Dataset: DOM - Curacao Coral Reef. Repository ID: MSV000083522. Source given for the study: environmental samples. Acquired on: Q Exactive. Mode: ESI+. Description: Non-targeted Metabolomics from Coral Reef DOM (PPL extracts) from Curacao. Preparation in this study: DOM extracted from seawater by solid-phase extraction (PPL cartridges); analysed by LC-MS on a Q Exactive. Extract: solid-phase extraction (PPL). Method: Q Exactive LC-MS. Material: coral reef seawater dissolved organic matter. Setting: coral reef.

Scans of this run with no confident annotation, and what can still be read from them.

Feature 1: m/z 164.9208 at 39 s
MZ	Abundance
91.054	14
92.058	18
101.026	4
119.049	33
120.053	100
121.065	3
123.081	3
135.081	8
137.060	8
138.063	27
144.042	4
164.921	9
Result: No confident formula. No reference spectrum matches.

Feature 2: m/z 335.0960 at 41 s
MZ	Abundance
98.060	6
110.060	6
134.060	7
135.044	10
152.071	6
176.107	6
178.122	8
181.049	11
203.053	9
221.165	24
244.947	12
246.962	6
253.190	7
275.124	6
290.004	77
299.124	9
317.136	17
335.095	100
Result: Probably not a sample metabolite as such: calcium adduct ion, CaC11H23N2O5S+.

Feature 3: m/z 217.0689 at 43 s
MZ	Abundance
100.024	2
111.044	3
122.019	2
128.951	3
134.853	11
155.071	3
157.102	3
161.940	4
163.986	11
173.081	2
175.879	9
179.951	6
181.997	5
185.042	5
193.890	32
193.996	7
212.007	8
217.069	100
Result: Ion formula probably C7H14NaO6+. A better scan would help confirm this.

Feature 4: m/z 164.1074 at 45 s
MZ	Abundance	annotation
91.054	22	C7H7+ (loss of C3H7NO)
100.024	10
119.049	100	C8H7O+ (loss of C2H7N)
121.065	4
122.019	3
137.060	23
150.014	4
164.107	54	C10H14NO+ (precursor)
Result: Ion formula probably C10H14NO+. The call may need more than this one scan.
Possible structures for C10H15NO2 [M+H-H2O]+ (probability): N,N-Dimethyldopamine, CN(C)CCc1ccc(O)c(O)c1 15%; something else 85%

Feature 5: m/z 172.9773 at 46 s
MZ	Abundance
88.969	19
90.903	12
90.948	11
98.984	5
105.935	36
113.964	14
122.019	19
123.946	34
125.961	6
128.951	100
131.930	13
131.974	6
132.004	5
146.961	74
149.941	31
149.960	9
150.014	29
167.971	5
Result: Likely inorganic or metal-containing ion.

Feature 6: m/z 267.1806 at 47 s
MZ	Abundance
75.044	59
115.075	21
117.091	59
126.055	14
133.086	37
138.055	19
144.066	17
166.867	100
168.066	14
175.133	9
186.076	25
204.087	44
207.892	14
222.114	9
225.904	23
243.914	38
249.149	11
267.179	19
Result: Ion formula probably C12H27O6+. The call may need more than this one scan. Much of the strong signal is not assigned to this ion.

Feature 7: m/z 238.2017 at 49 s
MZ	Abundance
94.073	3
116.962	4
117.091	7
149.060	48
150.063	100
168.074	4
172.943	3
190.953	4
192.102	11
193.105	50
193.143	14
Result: Precursor loses C2H7N to 193.143. No confident formula. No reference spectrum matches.

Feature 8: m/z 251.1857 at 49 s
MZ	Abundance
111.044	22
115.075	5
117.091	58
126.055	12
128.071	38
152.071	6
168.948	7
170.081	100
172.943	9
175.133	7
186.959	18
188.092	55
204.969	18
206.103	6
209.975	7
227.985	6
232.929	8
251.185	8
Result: Ion formula probably C12H27O5+. The call may need more than this one scan. Much of the strong signal is not assigned to this ion.
